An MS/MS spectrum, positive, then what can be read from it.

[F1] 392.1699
> 40 %: 70.0659 [C4H8N+] 86.0972 [C5H12N+] 180.1025 [C10H14NO2+] 233.1301 249.1602 374.1618 [C20H24NO6+ (loss of H2O)]
10–40 %: 72.0816 [C4H10N+] 116.0710 [C5H10NO2+] 120.0813 [C8H10N+] 136.0762 [C8H10NO+] 166.0536 199.1814 215.1392 229.1555 261.1248 279.1373 309.1821
≤ 10 %: 56.0502 [C3H6N+] 74.0608 [C3H8NO+] 81.0341 [C5H5O+] 84.0449 [C4H6NO+] 96.0452 [C5H6NO+] 102.0554 [C4H8NO2+] 110.0716 130.0869 [C6H12NO2+] 154.1229 [C9H16NO+] 163.0881 169.1337 195.1135 245.1134 262.1057 277.1555 295.1648 328.2250 356.1519 [C20H22NO5+ (loss of 2 H2O)] 357.2014
Annotation: Best ion formula, uncertain: C20H26NO7+. Another ion of the same compound would help confirm this. (p = 0.86). Elutes at 466 s.

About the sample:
Source given for the study: cereal vinegar sediment (food)
Acquired on: Q Exactive HF-X
Preparation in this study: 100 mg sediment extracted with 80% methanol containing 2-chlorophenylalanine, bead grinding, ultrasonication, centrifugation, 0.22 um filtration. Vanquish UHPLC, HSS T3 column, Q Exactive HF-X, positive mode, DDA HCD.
Run details: extract: 80% methanol; method: positive mode, HSS T3, Q Exactive HF-X; material: cereal vinegar sediment
Project: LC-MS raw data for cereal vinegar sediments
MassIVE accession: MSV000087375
